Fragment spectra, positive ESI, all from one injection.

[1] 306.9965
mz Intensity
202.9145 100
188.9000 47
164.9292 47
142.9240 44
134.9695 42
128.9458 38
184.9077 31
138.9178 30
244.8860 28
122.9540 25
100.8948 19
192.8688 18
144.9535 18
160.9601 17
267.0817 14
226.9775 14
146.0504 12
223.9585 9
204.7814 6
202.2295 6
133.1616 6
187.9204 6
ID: Likely inorganic or metal-containing ion. Retention time: 38.6 min.

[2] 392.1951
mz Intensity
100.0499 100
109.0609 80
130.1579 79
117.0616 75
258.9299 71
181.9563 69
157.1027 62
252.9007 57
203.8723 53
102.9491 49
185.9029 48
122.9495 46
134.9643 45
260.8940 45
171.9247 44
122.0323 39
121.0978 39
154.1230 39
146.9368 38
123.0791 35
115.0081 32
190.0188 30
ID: Small ions: 154.1230 C9H16NO+, 121.0978 C4H13N2O2+. Retention time: 37.7 min.

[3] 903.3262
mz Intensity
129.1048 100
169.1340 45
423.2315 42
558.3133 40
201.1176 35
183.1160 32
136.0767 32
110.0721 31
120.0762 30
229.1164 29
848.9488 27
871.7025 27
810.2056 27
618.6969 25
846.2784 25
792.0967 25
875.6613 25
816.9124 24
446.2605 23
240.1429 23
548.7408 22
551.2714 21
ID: Small ions: 169.1340 C9H17N2O+, 136.0767 C8H10NO+, 110.0721 C5H8N3+. Retention time: 38.2 min.

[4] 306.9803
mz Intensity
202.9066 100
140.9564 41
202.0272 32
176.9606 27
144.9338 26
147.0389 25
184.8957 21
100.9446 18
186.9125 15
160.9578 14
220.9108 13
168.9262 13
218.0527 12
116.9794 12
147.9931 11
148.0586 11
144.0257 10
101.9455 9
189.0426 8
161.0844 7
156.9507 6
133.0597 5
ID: Likely inorganic or metal-containing ion. Retention time: 38.4 min.

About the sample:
Listed for the study as a whole: Human, Rat, Mouse, Monkey
MS platform: 6530 QTOF/MS
Sample metadata: material: liver microsomes; time: 4 h
Data set: sildenafil citrate in vitro metabolism data at human, rat, mouse, monkey, dog microsome
Accession: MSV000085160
